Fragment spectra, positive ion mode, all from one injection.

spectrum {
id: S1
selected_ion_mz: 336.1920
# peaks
82.063, 6; 84.082, 8; 86.097, 40 = C5H12N+; 91.054, 8 = C7H7+; 102.053, 5; 103.055, 13 = C8H7+; 105.070, 7 = C8H9+; 107.046, 7;
110.071, 10 = C5H8N3+; 120.081, 100 = C8H10N+; 121.085, 8; 123.079, 8 = C8H11O+; 128.071, 30 = C6H10NO2+; 130.085, 7; 132.081, 11 = C9H10N+; 132.102, 5 = C6H14NO2+;
136.063, 32 = C7H8N2O+•; 142.086, 7 = C7H12NO2+; 143.117, 62 = C7H15N2O+; 148.076, 14 = C9H10NO+; 149.075, 13; 159.090, 8; 164.069, 5; 166.087, 8 = C9H12NO2+;
177.101, 6 = C10H13N2O+; 180.103, 8; 194.155, 10; 204.122, 18 = C9H18NO4+; 205.101, 11 = C16H13+; 208.062, 7; 222.150, 10; 240.158, 20 = C13H22NO3+;
277.139, 7; 288.171, 6 = C16H22N3O2+; 316.198, 8; 317.152, 17
}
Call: Ion C17H26N3O4+, likely [M+H]+ of C17H25N3O4; structure open. A better scan would help confirm this. Confidence 0.76. Observed at 205 s.
Structure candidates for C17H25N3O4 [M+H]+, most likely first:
- Gly-Phe-Leu, CC(C)CC(NC(=O)C(Cc1ccccc1)NC(=O)CN)C(=O)O 0.06
- Phe-Ala-Val, CC(NC(=O)C(N)Cc1ccccc1)C(=O)NC(C(=O)O)C(C)C 0.06
- Gly-Phe-Ile, CCC(C)C(NC(=O)C(Cc1ccccc1)NC(=O)CN)C(=O)O 0.05
- Phe-Gly-Ile, CCC(C)C(NC(=O)CNC(=O)C(N)Cc1ccccc1)C(=O)O 0.04
- Phe-Gly-Leu, CC(C)CC(NC(=O)CNC(=O)C(N)Cc1ccccc1)C(=O)O 0.03
- other 0.76

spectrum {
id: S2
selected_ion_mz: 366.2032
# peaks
70.063, 3; 86.097, 34 = C5H12N+; 107.084, 3; 110.071, 9 = C5H8N3+; 116.070, 4; 120.080, 42 = C8H10N+; 128.107, 10 = C7H14NO+; 129.102, 5 = C6H13N2O+;
130.064, 4 = C9H8N+; 130.085, 5 = C6H12NO2+; 132.080, 3; 136.074, 12; 137.061, 5; 144.083, 3; 146.058, 4; 147.118, 5;
148.048, 3; 149.058, 4; 149.104, 3; 153.094, 4; 155.117, 3; 156.076, 3; 157.103, 3; 159.092, 5 = C10H11N2+;
162.088, 4; 166.086, 12 = C9H12NO2+; 173.129, 100 = C8H17N2O2+; 174.132, 8; 175.120, 5; 201.123, 7 = C9H17N2O3+; 207.110, 7; 253.156, 4;
279.167, 4; 320.272, 4; 364.216, 6; 364.260, 7
}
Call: Tentatively Ser-Leu-Phe, CC(C)CC(NC(=O)C(N)CO)C(=O)NC(Cc1ccccc1)C(=O)O or a related isomer (C18H27N3O5, [M+H]+). Likely class: Polypeptides. Confidence 0.52. Observed at 207 s.
Structure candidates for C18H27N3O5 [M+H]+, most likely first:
- Ser-Leu-Phe, CC(C)CC(NC(=O)C(N)CO)C(=O)NC(Cc1ccccc1)C(=O)O 0.25
- Ser-Ile-Phe, CCC(C)C(NC(=O)C(N)CO)C(=O)NC(Cc1ccccc1)C(=O)O 0.07
- other 0.68

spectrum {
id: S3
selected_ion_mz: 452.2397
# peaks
82.065, 2; 84.081, 2; 86.097, 12 = C5H12N+; 100.076, 43 = C5H10NO+; 101.078, 3; 110.071, 2; 120.081, 7 = C8H10N+; 128.072, 3;
129.102, 2; 146.081, 100 = C6H12NO3+; 147.084, 8; 156.066, 10 = C7H10NO3+; 166.085, 3; 169.133, 3; 173.092, 3; 206.118, 2;
213.160, 7 = C11H21N2O2+; 229.154, 2; 241.155, 5 = C12H21N2O3+; 259.165, 21 = C12H23N2O4+; 260.167, 2; 279.170, 3
}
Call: Ion C22H34N3O7+, likely [M+H]+ of C22H33N3O7; structure open. Likely class: Carboxylic acids and derivatives. Confidence 0.89. Observed at 208 s.

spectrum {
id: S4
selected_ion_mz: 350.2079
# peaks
72.080, 4 = C4H10N+; 84.082, 14 = C5H10N+; 86.094, 9; 107.050, 4; 110.070, 11 = C5H8N3+; 112.112, 5 = C7H14N+; 120.081, 100 = C8H10N+; 121.083, 9;
123.080, 6 = C8H11O+; 129.102, 7 = C6H13N2O+; 130.066, 13; 130.086, 7 = C6H12NO2+; 136.078, 4; 143.082, 7 = C6H11N2O2+; 144.080, 6 = C10H10N+; 146.059, 7 = C9H8NO+;
147.113, 4 = C6H15N2O2+; 148.076, 4; 149.070, 8 = C8H9N2O+; 150.129, 5; 158.117, 5 = C8H16NO2+; 159.091, 6 = C10H11N2+; 159.116, 5 = C12H15+; 161.106, 6 = C10H13N2+;
164.105, 6; 176.107, 6 = C11H14NO+; 177.136, 7; 180.102, 5 = C10H14NO2+; 188.069, 17; 191.116, 12; 192.101, 5 = C11H14NO2+; 205.133, 28 = C12H17N2O+;
211.143, 4 = C11H19N2O2+; 250.145, 4 = C14H20NO3+; 289.191, 9 = C17H25N2O2+; 334.212, 14
}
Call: Ion C18H28N3O4+, likely [M+H]+ of C18H27N3O4; structure open. A better scan would help confirm this. Confidence 0.89. Observed at 208 s.
Structure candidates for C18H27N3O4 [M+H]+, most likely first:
- Ala-Phe-Ile, CCC(C)C(NC(=O)C(Cc1ccccc1)NC(=O)C(C)N)C(=O)O 0.05
- Ala-Phe-Leu, CC(C)CC(NC(=O)C(Cc1ccccc1)NC(=O)C(C)N)C(=O)O 0.04
- Phe-Ala-Ile, CCC(C)C(NC(=O)C(C)NC(=O)C(N)Cc1ccccc1)C(=O)O 0.04
- other 0.87

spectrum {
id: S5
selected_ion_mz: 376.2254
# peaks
70.066, 16 = C4H8N+; 84.081, 12 = C5H10N+; 86.097, 45 = C5H12N+; 104.053, 26 = C4H10NS+; 110.071, 9 = C5H8N3+; 116.070, 11 = C5H10NO2+; 117.056, 8; 120.081, 63 = C8H10N+;
121.084, 9; 124.115, 9; 129.102, 10 = C6H13N2O+; 130.063, 5; 130.085, 5 = C6H12NO2+; 132.103, 7 = C6H14NO2+; 136.076, 7 = C8H10NO+; 166.086, 9 = C9H12NO2+;
169.134, 26 = C9H17N2O+; 172.115, 94 = C9H18NS+; 173.119, 14; 176.107, 9 = C11H14NO+; 185.165, 13 = C10H21N2O+; 187.146, 7; 197.128, 7 = C10H17N2O2+; 201.124, 7;
215.139, 5 = C10H19N2O3+; 216.121, 21; 217.137, 100 = C10H21N2OS+; 218.138, 13; 219.133, 6 = C9H19N2O4+; 230.138, 32 = C11H20NO4+; 231.138, 6 = C15H19O2+; 245.128, 6;
245.187, 6; 249.124, 5; 263.140, 26 = C11H23N2O3S+; 264.143, 6
}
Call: Tentatively Met-Leu-Leu, CSCCC(N)C(=O)NC(CC(C)C)C(=O)NC(CC(C)C)C(=O)O or a related isomer (C17H33N3O4S, [M+H]+). A better scan would help confirm this. Confidence 0.51. Observed at 210 s.

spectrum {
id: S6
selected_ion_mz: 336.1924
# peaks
84.082, 11; 86.097, 65 = C5H12N+; 91.053, 8; 105.071, 16; 107.086, 10 = C8H11+; 110.071, 25 = C5H8N3+; 116.069, 14; 120.081, 100 = C8H10N+;
121.085, 13; 124.079, 9; 130.065, 14 = C9H8N+; 131.049, 8 = C9H7O+; 133.084, 8; 134.099, 8; 136.078, 10; 142.081, 8;
143.118, 76 = C7H15N2O+; 144.080, 8 = C10H10N+; 145.102, 8; 146.057, 10; 159.091, 9 = C10H11N2+; 162.054, 13 = C9H8NO2+; 166.086, 21 = C9H12NO2+; 167.087, 9;
181.062, 8; 182.093, 8 = C8H12N3O2+; 187.144, 12 = C9H19N2O2+; 189.121, 8; 205.129, 8; 250.170, 7; 261.127, 8; 274.159, 17;
275.157, 9; 302.175, 13; 316.165, 17; 334.172, 12
}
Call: Ion C17H26N3O4+, likely [M+H]+ of C17H25N3O4; structure open. Confidence 0.80. Observed at 210 s.
Structure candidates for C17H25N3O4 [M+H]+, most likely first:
- Gly-Leu-Phe, CC(C)CC(NC(=O)CN)C(=O)NC(Cc1ccccc1)C(=O)O 0.34
- Leu-Gly-Phe, CC(C)CC(N)C(=O)NCC(=O)NC(Cc1ccccc1)C(=O)O 0.14
- Val-Ala-Phe, CC(NC(=O)C(N)C(C)C)C(=O)NC(Cc1ccccc1)C(=O)O 0.09
- other 0.43

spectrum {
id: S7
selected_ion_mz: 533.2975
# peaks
70.065, 4 = C4H8N+; 72.081, 3; 86.097, 22 = C5H12N+; 112.075, 12 = C6H10NO+; 116.071, 59 = C5H10NO2+; 117.074, 4; 120.081, 56 = C8H10N+; 121.084, 4;
130.086, 15 = C6H12NO2+; 132.065, 47 = C5H10NO3+; 136.076, 5 = C8H10NO+; 141.104, 5; 157.104, 5; 159.078, 5; 169.097, 13 = C8H13N2O2+; 201.123, 5 = C9H17N2O3+;
215.138, 6 = C10H19N2O3+; 225.160, 66 = C12H21N2O2+; 226.162, 11; 227.139, 3; 229.154, 4; 243.170, 21 = C12H23N2O3+; 244.172, 3; 245.150, 96 = C11H21N2O4+;
246.153, 13; 253.155, 37 = C13H21N2O3+; 254.158, 7; 263.139, 100 = C14H19N2O3+; 264.142, 14; 271.166, 9 = C13H23N2O4+; 273.144, 38 = C12H21N2O5+; 274.147, 3;
357.135, 3; 400.225, 4; 420.214, 3; 531.246, 6
}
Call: Ion C27H41N4O7+, likely [M+H]+ of C27H40N4O7; structure open. Confidence 0.73. Observed at 215 s.

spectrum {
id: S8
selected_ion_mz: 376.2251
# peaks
70.066, 19; 72.080, 7 = C4H10N+; 84.082, 4; 86.098, 30; 103.055, 4; 104.053, 15 = C4H10NS+; 106.050, 3; 110.071, 3;
116.071, 3; 120.081, 100 = C8H10N+; 121.084, 7; 124.113, 3; 129.101, 2; 130.065, 3; 132.101, 4; 141.102, 4 = C7H13N2O+;
147.115, 3; 159.091, 9 = C10H11N2+; 166.086, 5 = C9H12NO2+; 169.134, 5 = C9H17N2O+; 170.059, 3; 172.115, 40 = C9H18NS+; 173.119, 5; 183.112, 3;
183.149, 5 = C10H19N2O+; 185.165, 13 = C10H21N2O+; 217.137, 41 = C10H21N2OS+; 218.142, 6; 219.146, 7; 229.154, 6 = C11H21N2O3+; 232.063, 3; 233.163, 7 = C14H21N2O+;
245.187, 6; 263.139, 55; 264.141, 7; 279.173, 8 = C12H27N2O3S+
}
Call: Ion C17H34N3O4S+, likely [M+H]+ of C17H33N3O4S; structure open. A better scan would help confirm this. Confidence 0.78. Observed at 216 s.

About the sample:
Sample origin: Mus musculus
MS platform: maXis
Preparation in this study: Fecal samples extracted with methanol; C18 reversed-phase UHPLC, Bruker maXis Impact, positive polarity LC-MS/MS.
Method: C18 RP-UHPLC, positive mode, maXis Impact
Extract: methanol
Material: feces
Study: SEED Mouse Fecal
Tags: mouse, fecal, SEED
MassIVE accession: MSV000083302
